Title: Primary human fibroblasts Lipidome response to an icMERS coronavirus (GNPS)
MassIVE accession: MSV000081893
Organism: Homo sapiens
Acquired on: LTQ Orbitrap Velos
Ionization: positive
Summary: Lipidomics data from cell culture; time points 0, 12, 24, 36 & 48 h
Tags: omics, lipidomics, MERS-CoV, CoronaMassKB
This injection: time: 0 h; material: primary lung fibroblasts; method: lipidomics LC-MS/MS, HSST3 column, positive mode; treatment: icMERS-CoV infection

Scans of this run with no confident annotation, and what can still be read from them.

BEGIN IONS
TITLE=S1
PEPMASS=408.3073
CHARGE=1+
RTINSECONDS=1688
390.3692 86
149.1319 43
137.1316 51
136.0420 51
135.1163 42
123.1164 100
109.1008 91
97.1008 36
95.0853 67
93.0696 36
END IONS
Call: Small ions: 149.1319 C11H17+, 137.1316 C10H17+, 135.1163 C10H15+, 123.1164 C9H15+, 109.1008 C8H13+, 97.1008 C7H13+, 95.0853 C7H11+, 93.0696 C7H9+.

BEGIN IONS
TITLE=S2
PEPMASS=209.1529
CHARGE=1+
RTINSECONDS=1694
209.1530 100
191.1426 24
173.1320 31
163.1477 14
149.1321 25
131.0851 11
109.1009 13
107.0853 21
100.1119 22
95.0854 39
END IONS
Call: C13H21O2+; most likely C13H20O2 as [M+H]+. No structure assigned.
Fragment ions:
- m/z 209.1530 precursor
- m/z 191.1426 C13H19O+ (H2O lost)
- m/z 173.1320 C13H17+ (2 H2O lost)
- m/z 163.1477 C12H19+ (CH2O2 lost)
- m/z 149.1321 C11H17+ (C2H4O2 lost)
- m/z 131.0851 C10H11+ (C3H10O2 lost)
- m/z 109.1009 C8H13+
- m/z 107.0853 C8H11+
- m/z 95.0854 C7H11+

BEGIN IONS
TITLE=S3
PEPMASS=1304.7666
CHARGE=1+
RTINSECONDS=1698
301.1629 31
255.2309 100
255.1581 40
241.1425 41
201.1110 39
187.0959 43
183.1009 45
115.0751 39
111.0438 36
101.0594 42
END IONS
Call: Small ions: 115.0751 C6H11O2+, 111.0438 C6H7O2+, 101.0594 C5H9O2+.

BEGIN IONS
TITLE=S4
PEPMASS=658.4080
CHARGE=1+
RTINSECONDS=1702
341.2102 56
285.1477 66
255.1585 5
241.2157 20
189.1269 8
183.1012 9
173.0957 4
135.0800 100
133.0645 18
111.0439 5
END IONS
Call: C41H56NO6+; most likely C41H52O6 as [M+NH4]+. No structure assigned. Likely class: Benzene and substituted derivatives.
Fragment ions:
- m/z 341.2102 C22H29O3+
- m/z 285.1477 C18H21O3+
- m/z 255.1585 C14H23O4+
- m/z 241.2157 C15H29O2+
- m/z 189.1269 C13H17O+
- m/z 183.1012 C10H15O3+
- m/z 173.0957 C12H13O+
- m/z 135.0800 C9H11O+
- m/z 133.0645 C9H9O+
- m/z 111.0439 C6H7O2+
Chance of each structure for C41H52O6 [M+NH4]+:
- CC(C)(C)c1ccc(OCC(O)COc2ccc(C(C)(C)c3ccc(OCC(O)COc4ccc(C(C)(C)C)cc4)cc3)cc2)cc1 (in silico), p=22%
- none of these, p=78%

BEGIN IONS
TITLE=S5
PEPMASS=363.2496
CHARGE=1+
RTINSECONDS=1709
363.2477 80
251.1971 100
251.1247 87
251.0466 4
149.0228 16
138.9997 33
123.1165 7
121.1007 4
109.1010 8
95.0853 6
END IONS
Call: Likely Bis(2-ethylhexyl), CCCCC(CC)COC(=O)C=CC(=O)OCC(CC)CCCC or a close isomer (C20H36O4, [M+Na]+). Likely class: Fatty Acyls.
Fragment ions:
- m/z 363.2477 precursor
- m/z 251.1971 C14H28NaO2+
- m/z 251.1247 C12H20NaO4+
- m/z 138.9997 C4H4NaO4+
- m/z 123.1165 C9H15+
- m/z 109.1010 C8H13+
- m/z 95.0853 C7H11+
Chance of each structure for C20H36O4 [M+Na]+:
- Bis(2-ethylhexyl), CCCCC(CC)COC(=O)C=CC(=O)OCC(CC)CCCC, p=47%
- 2-Butenedioic acid (2Z)-, dioctyl ester, CCCCCCCCOC(=O)C=CC(=O)OCCCCCCCC, p=7%
- bis(6-methylheptyl) (Z)-but-2-enedioate, CC(C)CCCCCOC(=O)C=CC(=O)OCCCCCC(C)C, p=3%
- none of these, p=43%

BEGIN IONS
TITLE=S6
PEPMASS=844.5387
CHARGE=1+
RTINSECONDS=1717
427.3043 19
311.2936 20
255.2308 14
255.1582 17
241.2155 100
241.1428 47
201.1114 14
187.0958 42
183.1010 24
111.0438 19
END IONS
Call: Small ions: 111.0438 C6H7O2+.

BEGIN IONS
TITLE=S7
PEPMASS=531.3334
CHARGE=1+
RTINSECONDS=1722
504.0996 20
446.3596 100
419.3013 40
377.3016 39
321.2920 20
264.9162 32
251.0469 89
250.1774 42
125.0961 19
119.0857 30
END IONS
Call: Small ions: 125.0961 C8H13O+, 119.0857 C9H11+.

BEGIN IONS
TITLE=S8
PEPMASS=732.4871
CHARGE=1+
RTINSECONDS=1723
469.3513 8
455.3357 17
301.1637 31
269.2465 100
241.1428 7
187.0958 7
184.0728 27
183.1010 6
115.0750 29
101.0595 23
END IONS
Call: Tentative formulas, best first: C38H70NO12+ (score 0.73, explains 100%). Under C38H70NO12+: fragments: 469.3513 C27H49O6+, 455.3357 C26H47O6+, 301.1637 C15H25O6+, 269.2465 C17H33O2+, 241.1428 C13H21O4+, 187.0958 C9H15O4+, 183.1010 C10H15O3+, 115.0750 C6H11O2+, 101.0595 C5H9O2+.
